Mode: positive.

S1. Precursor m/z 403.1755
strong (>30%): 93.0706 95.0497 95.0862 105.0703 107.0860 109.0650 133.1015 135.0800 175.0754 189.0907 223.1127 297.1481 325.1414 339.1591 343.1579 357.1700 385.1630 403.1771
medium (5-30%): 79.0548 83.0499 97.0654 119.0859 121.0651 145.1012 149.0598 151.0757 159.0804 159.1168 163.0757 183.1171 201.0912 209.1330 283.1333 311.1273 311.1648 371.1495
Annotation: C22H27O7+; most likely C22H26O7 as [M+H]+. No structure assigned. Retention time: 7.0 min.
Candidates for C22H26O7 [M+H]+, with the chance of each: C=C(C)C1CC(=O)C2(C(=O)OC)C(OC)C(=O)C3=C(C)CC4OC(=O)C(C34)C2C1, p=4%; CC(C)C12OC1C1OC13C1(C)CCC4=C(COC4=O)C1CC1OC13C2(O)C1CO1, p=3%; C=C(C)C1Cc2oc(cc2C(=O)OC)C(C(=C)C)C2C=C(C(=O)O2)C(OC)C1O, p=3%; other, p=90%
Peaks: 79.0548 C6H7+; 83.0499 C5H7O+; 93.0706 C7H9+; 95.0497 C6H7O+; 95.0862 C7H11+; 97.0654 C6H9O+; 105.0703 C8H9+; 107.0860 C8H11+; 109.0650 C7H9O+; 119.0859 C9H11+; 121.0651 C8H9O+; 135.0800 C9H11O+; 145.1012 C11H13+; 149.0598 C9H9O2+; 151.0757 C9H11O2+; 159.0804 C11H11O+; 159.1168 C12H15+; 163.0757 C10H11O2+; 175.0754 C11H11O2+; 183.1171 C14H15+; 189.0907 C12H13O2+; 201.0912 C13H13O2+; 209.1330 C16H17+; 223.1127 C16H15O+; 283.1333 C18H19O3+; 311.1648 C20H23O3+ (loss of C2H4O4); 339.1591 C21H23O4+ (loss of CH2O2 + H2O); 357.1700 C21H25O5+ (loss of CH2O2); 371.1495 C21H23O6+ (loss of CH4O); 403.1771 C22H27O7+ precursor

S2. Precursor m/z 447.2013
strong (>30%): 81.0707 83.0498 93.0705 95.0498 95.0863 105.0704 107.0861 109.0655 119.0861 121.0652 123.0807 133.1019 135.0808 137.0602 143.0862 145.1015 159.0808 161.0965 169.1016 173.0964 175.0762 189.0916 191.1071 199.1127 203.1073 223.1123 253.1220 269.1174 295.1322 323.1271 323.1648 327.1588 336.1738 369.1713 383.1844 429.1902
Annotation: C24H31O8+; most likely C24H30O8 as [M+H]+. No structure assigned. Retention time: 7.0 min.
Peaks: 81.0707 C6H9+; 83.0498 C5H7O+; 93.0705 C7H9+; 95.0498 C6H7O+; 95.0863 C7H11+; 105.0704 C8H9+; 107.0861 C8H11+; 109.0655 C7H9O+; 119.0861 C9H11+; 121.0652 C8H9O+; 135.0808 C9H11O+; 137.0602 C8H9O2+; 143.0862 C11H11+; 145.1015 C11H13+; 159.0808 C11H11O+; 161.0965 C11H13O+; 169.1016 C13H13+; 173.0964 C12H13O+; 175.0762 C11H11O2+; 189.0916 C12H13O2+; 191.1071 C12H15O2+; 199.1127 C14H15O+; 203.1073 C13H15O2+; 223.1123 C16H15O+; 269.1174 C17H17O3+; 323.1648 C21H23O3+; 327.1588 C20H23O4+; 336.1738 C22H24O3+•; 369.1713 C22H25O5+ (loss of C2H6O3)

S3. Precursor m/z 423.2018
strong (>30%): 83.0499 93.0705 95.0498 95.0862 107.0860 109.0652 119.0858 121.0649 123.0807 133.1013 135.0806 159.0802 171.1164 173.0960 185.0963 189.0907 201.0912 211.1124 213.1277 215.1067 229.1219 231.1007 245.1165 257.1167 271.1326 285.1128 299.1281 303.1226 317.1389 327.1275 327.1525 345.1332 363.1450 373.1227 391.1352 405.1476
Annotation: C22H31O8+; most likely C22H30O8 as [M+H]+. No structure assigned. Retention time: 7.1 min.
Peaks: 83.0499 C5H7O+; 93.0705 C7H9+; 95.0498 C6H7O+; 95.0862 C7H11+; 107.0860 C8H11+; 109.0652 C7H9O+; 119.0858 C9H11+; 121.0649 C8H9O+; 135.0806 C9H11O+; 159.0802 C11H11O+; 171.1164 C13H15+; 173.0960 C12H13O+; 185.0963 C13H13O+; 189.0907 C12H13O2+; 201.0912 C13H13O2+; 211.1124 C15H15O+; 213.1277 C15H17O+; 215.1067 C14H15O2+; 303.1226 C17H19O5+; 317.1389 C18H21O5+; 345.1332 C19H21O6+ (loss of C3H10O2); 363.1450 C19H23O7+ (loss of C3H8O)

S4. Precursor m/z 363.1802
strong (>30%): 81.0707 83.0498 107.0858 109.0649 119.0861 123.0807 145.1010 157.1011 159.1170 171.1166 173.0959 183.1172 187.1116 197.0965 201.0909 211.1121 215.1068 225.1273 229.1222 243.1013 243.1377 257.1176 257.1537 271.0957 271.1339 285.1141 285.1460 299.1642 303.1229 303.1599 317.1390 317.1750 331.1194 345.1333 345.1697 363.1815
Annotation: C20H27O6+; most likely C20H26O6 as [M+H]+. No structure assigned. Retention time: 7.1 min.
Peaks: 81.0707 C6H9+; 83.0498 C5H7O+; 107.0858 C8H11+; 109.0649 C7H9O+; 119.0861 C9H11+; 145.1010 C11H13+; 157.1011 C12H13+; 159.1170 C12H15+; 171.1166 C13H15+; 173.0959 C12H13O+; 183.1172 C14H15+; 187.1116 C13H15O+; 197.0965 C14H13O+; 201.0909 C13H13O2+; 211.1121 C15H15O+; 215.1068 C14H15O2+; 225.1273 C16H17O+; 229.1222 C15H17O2+; 257.1176 C16H17O3+; 257.1537 C17H21O2+; 271.1339 C17H19O3+ (loss of C3H8O3); 285.1141 C17H17O4+ (loss of C3H10O2); 299.1642 C19H23O3+ (loss of CH2O2 + H2O); 303.1229 C17H19O5+ (loss of C3H8O); 303.1599 C18H23O4+ (loss of C2H4O2); 317.1390 C18H21O5+ (loss of C2H6O); 317.1750 C19H25O4+ (loss of CH2O2); 345.1697 C20H25O5+ (loss of H2O); 363.1815 C20H27O6+ precursor

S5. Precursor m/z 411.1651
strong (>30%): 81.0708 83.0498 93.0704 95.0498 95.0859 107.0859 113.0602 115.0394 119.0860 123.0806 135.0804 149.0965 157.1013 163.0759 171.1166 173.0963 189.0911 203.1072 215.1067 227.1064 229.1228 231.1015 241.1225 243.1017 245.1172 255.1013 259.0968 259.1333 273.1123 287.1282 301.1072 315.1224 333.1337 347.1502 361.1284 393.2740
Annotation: C20H27O9+; most likely C20H26O9 as [M+H]+. No structure assigned. Retention time: 7.1 min.
Peaks: 81.0708 C6H9+; 83.0498 C5H7O+; 93.0704 C7H9+; 95.0498 C6H7O+; 95.0859 C7H11+; 107.0859 C8H11+; 113.0602 C6H9O2+; 115.0394 C5H7O3+; 119.0860 C9H11+; 135.0804 C9H11O+; 149.0965 C10H13O+; 157.1013 C12H13+; 163.0759 C10H11O2+; 171.1166 C13H15+; 173.0963 C12H13O+; 189.0911 C12H13O2+; 203.1072 C13H15O2+; 215.1067 C14H15O2+; 227.1064 C15H15O2+; 229.1228 C15H17O2+; 231.1015 C14H15O3+; 241.1225 C16H17O2+; 243.1017 C15H15O3+; 245.1172 C15H17O3+; 259.0968 C15H15O4+; 259.1333 C16H19O3+; 273.1123 C16H17O4+; 287.1282 C17H19O4+; 301.1072 C17H17O5+; 333.1337 C18H21O6+ (loss of C2H6O3); 347.1502 C19H23O6+ (loss of CH2O2 + H2O); 361.1284 C19H21O7+ (loss of CH6O2)

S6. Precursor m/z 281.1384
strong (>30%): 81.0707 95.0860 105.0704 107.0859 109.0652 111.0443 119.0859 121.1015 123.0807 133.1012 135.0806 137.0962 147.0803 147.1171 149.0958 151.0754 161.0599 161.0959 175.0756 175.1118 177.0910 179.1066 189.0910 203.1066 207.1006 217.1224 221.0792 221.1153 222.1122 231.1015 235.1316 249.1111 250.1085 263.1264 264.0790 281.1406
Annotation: C15H21O5+; most likely C15H20O5 as [M+H]+. No structure assigned. Retention time: 7.1 min.
Peaks: 81.0707 C6H9+; 95.0860 C7H11+; 105.0704 C8H9+; 107.0859 C8H11+; 109.0652 C7H9O+; 111.0443 C6H7O2+; 119.0859 C9H11+; 135.0806 C9H11O+; 137.0962 C9H13O+; 147.0803 C10H11O+; 147.1171 C11H15+; 149.0958 C10H13O+; 151.0754 C9H11O2+; 161.0599 C10H9O2+; 161.0959 C11H13O+; 175.0756 C11H11O2+; 175.1118 C12H15O+; 177.0910 C11H13O2+; 179.1066 C11H15O2+; 189.0910 C12H13O2+ (loss of C3H8O3); 203.1066 C13H15O2+ (loss of C2H6O3); 217.1224 C14H17O2+ (loss of CH2O2 + H2O); 231.1015 C14H15O3+ (loss of CH6O2); 281.1406 C15H21O5+ precursor

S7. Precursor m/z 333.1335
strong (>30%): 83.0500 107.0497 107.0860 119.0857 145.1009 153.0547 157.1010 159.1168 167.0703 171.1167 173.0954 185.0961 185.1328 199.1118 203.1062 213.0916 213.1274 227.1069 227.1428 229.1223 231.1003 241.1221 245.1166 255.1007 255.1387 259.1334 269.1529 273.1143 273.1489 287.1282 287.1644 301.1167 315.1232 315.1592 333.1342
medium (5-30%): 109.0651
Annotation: Best ion formula, uncertain: C18H21O6+. Retention time: 7.2 min.
Peaks: 83.0500 C5H7O+; 107.0497 C7H7O+; 107.0860 C8H11+; 109.0651 C7H9O+; 119.0857 C9H11+; 145.1009 C11H13+; 153.0547 C8H9O3+; 157.1010 C12H13+; 159.1168 C12H15+; 167.0703 C9H11O3+; 171.1167 C13H15+; 185.0961 C13H13O+; 185.1328 C14H17+; 199.1118 C14H15O+; 213.0916 C14H13O2+; 213.1274 C15H17O+; 227.1069 C15H15O2+; 227.1428 C16H19O+; 229.1223 C15H17O2+; 241.1221 C16H17O2+ (loss of C2H4O4); 255.1387 C17H19O2+ (loss of CH2O4); 259.1334 C16H19O3+ (loss of C2H2O3); 287.1282 C17H19O4+ (loss of CH2O2); 315.1232 C18H19O5+ (loss of H2O); 333.1342 C18H21O6+ precursor

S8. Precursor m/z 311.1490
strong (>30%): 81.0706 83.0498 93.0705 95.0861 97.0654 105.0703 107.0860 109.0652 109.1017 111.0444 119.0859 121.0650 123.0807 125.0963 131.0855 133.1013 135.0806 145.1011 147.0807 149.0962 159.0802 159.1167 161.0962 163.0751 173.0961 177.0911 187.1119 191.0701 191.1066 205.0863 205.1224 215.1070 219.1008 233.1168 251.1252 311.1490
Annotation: C16H23O6+; most likely C16H22O6 as [M+H]+. No structure assigned. Retention time: 7.2 min.
Peaks: 81.0706 C6H9+; 83.0498 C5H7O+; 93.0705 C7H9+; 95.0861 C7H11+; 97.0654 C6H9O+; 105.0703 C8H9+; 107.0860 C8H11+; 109.0652 C7H9O+; 109.1017 C8H13+; 111.0444 C6H7O2+; 119.0859 C9H11+; 121.0650 C8H9O+; 125.0963 C8H13O+; 131.0855 C10H11+; 135.0806 C9H11O+; 145.1011 C11H13+; 147.0807 C10H11O+; 149.0962 C10H13O+; 159.0802 C11H11O+; 159.1167 C12H15+; 161.0962 C11H13O+; 163.0751 C10H11O2+; 173.0961 C12H13O+; 177.0911 C11H13O2+; 187.1119 C13H15O+; 191.0701 C11H11O3+; 191.1066 C12H15O2+; 205.0863 C12H13O3+; 205.1224 C13H17O2+; 215.1070 C14H15O2+ (loss of C2H8O4); 311.1490 C16H23O6+ precursor

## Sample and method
Source given for the study: environmental samples
Study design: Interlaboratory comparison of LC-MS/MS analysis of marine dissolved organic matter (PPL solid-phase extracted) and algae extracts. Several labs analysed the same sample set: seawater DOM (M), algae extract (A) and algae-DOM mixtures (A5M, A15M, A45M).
Sample: extract: PPL solid-phase extraction; method: laboratory 12; material: algae extract 15% in marine DOM
Dataset: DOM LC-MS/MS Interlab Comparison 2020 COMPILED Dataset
